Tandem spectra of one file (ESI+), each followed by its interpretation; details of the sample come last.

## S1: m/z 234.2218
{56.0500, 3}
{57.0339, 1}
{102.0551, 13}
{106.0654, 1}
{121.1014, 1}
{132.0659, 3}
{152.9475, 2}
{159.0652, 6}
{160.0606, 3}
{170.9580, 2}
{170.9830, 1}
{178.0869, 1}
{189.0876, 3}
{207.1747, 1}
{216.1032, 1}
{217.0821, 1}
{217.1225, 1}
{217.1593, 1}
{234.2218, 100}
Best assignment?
Fragments with one fitting formula: 121.1014 C9H13+, 106.0654 C7H8N+, 56.0500 C3H6N+. Elutes at 4.4 min.

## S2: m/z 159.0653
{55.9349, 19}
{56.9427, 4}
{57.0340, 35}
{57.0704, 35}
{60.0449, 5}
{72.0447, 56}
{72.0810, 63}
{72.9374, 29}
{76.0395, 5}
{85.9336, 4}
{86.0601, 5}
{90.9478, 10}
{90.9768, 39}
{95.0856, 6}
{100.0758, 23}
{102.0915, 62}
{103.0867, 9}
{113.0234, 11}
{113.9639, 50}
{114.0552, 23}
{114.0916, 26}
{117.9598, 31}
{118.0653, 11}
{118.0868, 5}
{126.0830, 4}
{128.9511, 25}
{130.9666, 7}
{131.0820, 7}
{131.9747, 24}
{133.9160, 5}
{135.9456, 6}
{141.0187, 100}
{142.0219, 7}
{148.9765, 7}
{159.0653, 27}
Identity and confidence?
Ion formula C7H11O4+; adduct and structure open. May be an in-source fragment. Some main peaks are unassigned, so the spectrum may be mixed. Elutes at 4.5 min.

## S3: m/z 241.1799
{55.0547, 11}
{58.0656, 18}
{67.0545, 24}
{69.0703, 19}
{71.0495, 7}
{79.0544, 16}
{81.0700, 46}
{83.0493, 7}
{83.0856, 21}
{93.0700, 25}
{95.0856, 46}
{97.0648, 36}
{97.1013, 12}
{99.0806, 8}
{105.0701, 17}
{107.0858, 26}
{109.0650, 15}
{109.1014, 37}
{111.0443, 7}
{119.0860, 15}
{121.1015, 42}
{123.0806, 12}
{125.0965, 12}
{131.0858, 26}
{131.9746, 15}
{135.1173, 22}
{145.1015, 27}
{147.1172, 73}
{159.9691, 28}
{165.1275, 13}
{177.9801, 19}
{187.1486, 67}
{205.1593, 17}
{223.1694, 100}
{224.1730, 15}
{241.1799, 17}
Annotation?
C14H25O3+; most likely C14H24O3 as [M+H]+. No structure assigned. Estimated probability 0.77. Elutes at 4.4 min.
Annotated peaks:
241.1799 = precursor
223.1694 = C14H23O2+ (H2O lost)
205.1593 = C14H21O+ (2 H2O lost)
187.1486 = C14H19+ (3 H2O lost)
165.1275 = C11H17O+ (C3H8O2 lost)
147.1172 = C11H15+ (C3H10O3 lost)
145.1015 = C11H13+ (C3H12O3 lost)
135.1173 = C10H15+
131.0858 = C10H11+
125.0965 = C8H13O+
123.0806 = C8H11O+
121.1015 = C9H13+
119.0860 = C9H11+
111.0443 = C6H7O2+
109.1014 = C8H13+
109.0650 = C7H9O+
107.0858 = C8H11+
105.0701 = C8H9+
99.0806 = C6H11O+
97.1013 = C7H13+
97.0648 = C6H9O+
95.0856 = C7H11+
93.0700 = C7H9+
83.0856 = C6H11+
83.0493 = C5H7O+
81.0700 = C6H9+
79.0544 = C6H7+
71.0495 = C4H7O+
69.0703 = C5H9+
67.0545 = C5H7+
55.0547 = C4H7+

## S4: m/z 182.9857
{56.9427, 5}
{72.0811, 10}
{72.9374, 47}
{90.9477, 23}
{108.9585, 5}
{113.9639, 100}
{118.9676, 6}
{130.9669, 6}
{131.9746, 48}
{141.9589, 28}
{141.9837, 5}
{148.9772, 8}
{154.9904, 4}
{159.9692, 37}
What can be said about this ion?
Likely inorganic or metal-containing ion. Estimated probability 0.80. Elutes at 4.5 min.

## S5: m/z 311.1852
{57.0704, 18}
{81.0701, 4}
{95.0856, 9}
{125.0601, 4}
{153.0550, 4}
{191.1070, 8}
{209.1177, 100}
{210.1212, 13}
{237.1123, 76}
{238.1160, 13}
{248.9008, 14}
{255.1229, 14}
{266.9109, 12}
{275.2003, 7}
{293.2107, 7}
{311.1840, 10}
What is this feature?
Ion formula probably C17H27O5+. Estimated probability 0.58. Elutes at 4.5 min.
Annotated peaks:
311.1840 = precursor
255.1229 = C13H19O5+ (C4H8 lost)
237.1123 = C13H17O4+ (C4H10O lost)
209.1177 = C12H17O3+
191.1070 = C12H15O2+
153.0550 = C8H9O3+
125.0601 = C7H9O2+
95.0856 = C7H11+
81.0701 = C6H9+
57.0704 = C4H9+

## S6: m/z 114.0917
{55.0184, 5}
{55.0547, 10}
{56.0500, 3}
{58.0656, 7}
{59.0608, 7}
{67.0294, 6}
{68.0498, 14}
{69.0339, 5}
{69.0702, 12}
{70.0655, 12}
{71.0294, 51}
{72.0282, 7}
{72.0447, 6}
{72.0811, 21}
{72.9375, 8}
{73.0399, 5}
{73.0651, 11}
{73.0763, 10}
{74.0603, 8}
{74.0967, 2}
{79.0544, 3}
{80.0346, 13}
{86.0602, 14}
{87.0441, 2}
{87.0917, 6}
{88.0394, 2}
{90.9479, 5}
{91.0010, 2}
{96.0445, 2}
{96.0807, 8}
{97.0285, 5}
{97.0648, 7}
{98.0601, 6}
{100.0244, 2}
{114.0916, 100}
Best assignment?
C6H12NO+; most likely C6H11NO as [M+H]+. No structure assigned. Estimated probability 0.75. Elutes at 4.4 min.
Annotated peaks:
114.0916 = precursor
98.0601 = C5H8NO+ (CH4 lost)
97.0648 = C6H9O+ (NH3 lost)
96.0807 = C6H10N+ (H2O lost)
86.0602 = C4H8NO+ (C2H4 lost)
79.0544 = C6H7+ (H2O + NH3 lost)
74.0603 = C3H8NO+ (C3H4 lost)
73.0651 = C4H9O+ (C2H3N lost)
72.0811 = C4H10N+ (C2H2O lost)
72.0447 = C3H6NO+ (C3H6 lost)
70.0655 = C4H8N+ (C2H4O lost)
69.0702 = C5H9+ (CH3NO lost)
69.0339 = C4H5O+ (C2H7N lost)
68.0498 = C4H6N+ (C2H6O lost)
58.0656 = C3H8N+ (C3H4O lost)
56.0500 = C3H6N+ (C3H6O lost)
55.0547 = C4H7+ (C2H5NO lost)
55.0184 = C3H3O+ (C3H9N lost)

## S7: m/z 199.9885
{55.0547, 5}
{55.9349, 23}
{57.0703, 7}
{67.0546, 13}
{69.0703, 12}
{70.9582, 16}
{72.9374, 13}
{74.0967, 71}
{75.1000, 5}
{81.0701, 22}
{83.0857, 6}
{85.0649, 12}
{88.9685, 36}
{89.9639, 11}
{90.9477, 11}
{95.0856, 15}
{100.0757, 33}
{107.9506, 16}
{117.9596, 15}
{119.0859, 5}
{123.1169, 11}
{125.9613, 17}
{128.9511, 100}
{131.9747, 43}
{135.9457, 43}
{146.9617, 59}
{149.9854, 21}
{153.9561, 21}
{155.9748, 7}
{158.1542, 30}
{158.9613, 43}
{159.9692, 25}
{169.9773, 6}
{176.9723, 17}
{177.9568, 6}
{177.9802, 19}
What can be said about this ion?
Likely inorganic or metal-containing ion. Estimated probability 0.80. Elutes at 4.4 min.

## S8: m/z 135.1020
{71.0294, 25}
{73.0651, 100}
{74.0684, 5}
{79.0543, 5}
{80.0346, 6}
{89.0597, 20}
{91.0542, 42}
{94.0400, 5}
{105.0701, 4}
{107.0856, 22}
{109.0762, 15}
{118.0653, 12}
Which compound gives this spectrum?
[M+H]+ of C6H14O3, probably 2-(2-Ethoxyethoxy)ethanol, CCOCCOCCO. Likely class: Organooxygen compounds. This scan alone may not settle the call. Estimated probability 0.76. Elutes at 4.3 min.
Annotated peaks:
89.0597 = C4H9O2+ (C2H6O lost)
73.0651 = C4H9O+ (C2H6O2 lost)
Chance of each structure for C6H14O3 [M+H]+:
2-(2-Ethoxyethoxy)ethanol, CCOCCOCCO 76%
not listed 24%

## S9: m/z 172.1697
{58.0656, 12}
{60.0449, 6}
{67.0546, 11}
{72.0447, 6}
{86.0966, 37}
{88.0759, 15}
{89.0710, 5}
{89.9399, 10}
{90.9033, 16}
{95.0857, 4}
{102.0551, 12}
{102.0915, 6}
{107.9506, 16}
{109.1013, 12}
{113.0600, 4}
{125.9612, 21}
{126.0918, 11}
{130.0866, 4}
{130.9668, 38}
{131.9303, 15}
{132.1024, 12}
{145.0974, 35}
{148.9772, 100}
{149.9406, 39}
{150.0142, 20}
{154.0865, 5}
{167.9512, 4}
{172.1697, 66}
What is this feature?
C10H22NO+; most likely C10H21NO as [M+H]+. No structure assigned. Some main peaks are unassigned, so the spectrum may be mixed. Elutes at 4.4 min.

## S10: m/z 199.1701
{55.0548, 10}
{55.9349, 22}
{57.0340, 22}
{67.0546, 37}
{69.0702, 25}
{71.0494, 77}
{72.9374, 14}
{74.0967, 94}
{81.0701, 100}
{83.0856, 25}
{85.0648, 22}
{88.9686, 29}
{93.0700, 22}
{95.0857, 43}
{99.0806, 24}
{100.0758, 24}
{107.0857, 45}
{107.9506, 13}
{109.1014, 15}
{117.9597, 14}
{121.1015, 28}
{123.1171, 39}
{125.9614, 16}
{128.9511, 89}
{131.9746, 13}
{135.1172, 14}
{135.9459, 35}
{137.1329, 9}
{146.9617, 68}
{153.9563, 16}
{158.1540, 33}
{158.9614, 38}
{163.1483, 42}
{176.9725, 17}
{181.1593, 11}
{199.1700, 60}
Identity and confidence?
C12H23O2+; most likely C12H22O2 as [M+H]+. No structure assigned. Estimated probability 0.84. Elutes at 4.3 min.
Annotated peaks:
199.1700 = precursor
181.1593 = C12H21O+ (H2O lost)
163.1483 = C12H19+ (2 H2O lost)
137.1329 = C10H17+ (C2H6O2 lost)
135.1172 = C10H15+ (C2H8O2 lost)
123.1171 = C9H15+ (C3H8O2 lost)
121.1015 = C9H13+ (C3H10O2 lost)
109.1014 = C8H13+ (C4H10O2 lost)
107.0857 = C8H11+ (C4H12O2 lost)
99.0806 = C6H11O+
95.0857 = C7H11+
93.0700 = C7H9+
85.0648 = C5H9O+
83.0856 = C6H11+
81.0701 = C6H9+
71.0494 = C4H7O+
69.0702 = C5H9+
67.0546 = C5H7+
57.0340 = C3H5O+
55.0548 = C4H7+

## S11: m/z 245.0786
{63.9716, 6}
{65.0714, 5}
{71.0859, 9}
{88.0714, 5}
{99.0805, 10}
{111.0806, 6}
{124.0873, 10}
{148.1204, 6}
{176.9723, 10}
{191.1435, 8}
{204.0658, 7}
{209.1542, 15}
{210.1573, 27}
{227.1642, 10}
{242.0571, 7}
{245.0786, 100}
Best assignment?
Ion formula probably C12H14NaO4+. This scan alone may not settle the call. Elutes at 4.3 min.

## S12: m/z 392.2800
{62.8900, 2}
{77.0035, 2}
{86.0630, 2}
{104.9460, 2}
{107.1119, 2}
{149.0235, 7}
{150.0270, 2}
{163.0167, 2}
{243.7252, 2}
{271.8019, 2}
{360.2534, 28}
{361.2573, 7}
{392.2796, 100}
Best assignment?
C23H38NO4+; most likely C23H37NO4 as [M+H]+. No structure assigned. This scan alone may not settle the call. Estimated probability 0.76. Elutes at 4.4 min.
Annotated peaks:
392.2796 = precursor
360.2534 = C22H34NO3+ (CH4O lost)
149.0235 = C8H5O3+
Chance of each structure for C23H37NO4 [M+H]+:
CCN1CC2(C)CCC(OC)C34C5CC6C(OC)CC(O)(C(CC23)C14)C5C6O 28%
CCN1CC2(C)CCC(O)C34C5CC6C(OC)CC(O)(C(CC23)C14)C5C6OC 8%
not listed 64%

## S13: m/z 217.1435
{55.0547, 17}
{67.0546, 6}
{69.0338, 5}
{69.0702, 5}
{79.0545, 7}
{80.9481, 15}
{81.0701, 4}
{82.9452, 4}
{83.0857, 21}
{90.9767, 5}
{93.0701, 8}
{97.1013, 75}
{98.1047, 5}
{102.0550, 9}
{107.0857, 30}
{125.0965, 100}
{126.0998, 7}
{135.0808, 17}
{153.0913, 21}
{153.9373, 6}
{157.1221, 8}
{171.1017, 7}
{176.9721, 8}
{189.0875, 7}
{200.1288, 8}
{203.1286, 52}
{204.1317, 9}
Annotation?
[M+H]+ of C11H20O4; best candidate, uncertain: Dimethyl azelate, COC(=O)CCCCCCCC(=O)OC. Likely class: Fatty Acyls. Estimated probability 0.69. Elutes at 4.5 min.
Annotated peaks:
203.1286 = C10H19O4+ (CH2 lost)
171.1017 = C9H15O3+ (C2H6O lost)
157.1221 = C9H17O2+ (C2H4O2 lost)
153.0913 = C9H13O2+ (C2H8O2 lost)
135.0808 = C9H11O+ (C2H10O3 lost)
125.0965 = C8H13O+ (C3H8O3 lost)
107.0857 = C8H11+
97.1013 = C7H13+
93.0701 = C7H9+
83.0857 = C6H11+
81.0701 = C6H9+
79.0545 = C6H7+
69.0702 = C5H9+
69.0338 = C4H5O+
67.0546 = C5H7+
55.0547 = C4H7+
Chance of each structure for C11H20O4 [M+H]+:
Dimethyl azelate, COC(=O)CCCCCCCC(=O)OC 69%
10-Methoxy-10-oxodecanoic acid, COC(=O)CCCCCCCCC(=O)O 4%
not listed 27%

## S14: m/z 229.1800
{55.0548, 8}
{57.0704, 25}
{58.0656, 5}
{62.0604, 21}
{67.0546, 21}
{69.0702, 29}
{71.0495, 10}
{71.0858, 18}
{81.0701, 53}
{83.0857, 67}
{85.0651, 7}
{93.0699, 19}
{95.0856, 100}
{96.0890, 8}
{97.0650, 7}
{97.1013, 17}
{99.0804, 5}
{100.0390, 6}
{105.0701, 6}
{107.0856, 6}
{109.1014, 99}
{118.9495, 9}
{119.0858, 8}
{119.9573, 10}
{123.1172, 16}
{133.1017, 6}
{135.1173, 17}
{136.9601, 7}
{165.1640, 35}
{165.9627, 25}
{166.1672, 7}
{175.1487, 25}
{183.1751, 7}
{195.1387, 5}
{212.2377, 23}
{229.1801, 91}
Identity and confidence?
C13H25O3+; most likely C13H24O3 as [M+H]+. No structure assigned. Estimated probability 0.86. Elutes at 4.4 min.
Annotated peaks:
229.1801 = precursor
195.1387 = C12H19O2+ (CH6O lost)
183.1751 = C12H23O+ (CH2O2 lost)
175.1487 = C13H19+ (3 H2O lost)
165.1640 = C12H21+ (CH2O2 + H2O lost)
135.1173 = C10H15+ (C3H10O3 lost)
133.1017 = C10H13+ (C3H12O3 lost)
123.1172 = C9H15+
119.0858 = C9H11+
109.1014 = C8H13+
107.0856 = C8H11+
105.0701 = C8H9+
99.0804 = C6H11O+
97.1013 = C7H13+
97.0650 = C6H9O+
95.0856 = C7H11+
93.0699 = C7H9+
85.0651 = C5H9O+
83.0857 = C6H11+
81.0701 = C6H9+
71.0858 = C5H11+
71.0495 = C4H7O+
69.0702 = C5H9+
67.0546 = C5H7+
57.0704 = C4H9+
55.0548 = C4H7+
Chance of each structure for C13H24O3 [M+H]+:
12-keto tridecanoic acid, CC(=O)CCCCCCCCCCC(=O)O 15%
not listed 85%

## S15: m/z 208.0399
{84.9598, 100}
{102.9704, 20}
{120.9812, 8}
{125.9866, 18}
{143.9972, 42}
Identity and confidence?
Likely calcium adduct ion: CaC7H10N3O2+. Estimated probability 0.80. Elutes at 4.3 min.

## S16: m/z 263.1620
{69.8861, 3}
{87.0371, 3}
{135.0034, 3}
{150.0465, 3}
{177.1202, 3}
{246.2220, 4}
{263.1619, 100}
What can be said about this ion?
Ion formula C14H24NaO3+; adduct and structure open. Another ion of the same compound would help confirm this. Elutes at 4.4 min.

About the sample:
Organism: Mus musculus
Mass spectrometer: Q Exactive
Time: 10 weeks
Material: blood plasma
Title: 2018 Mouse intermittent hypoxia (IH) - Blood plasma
Keywords: intermittent hypoxia, Blood plasma
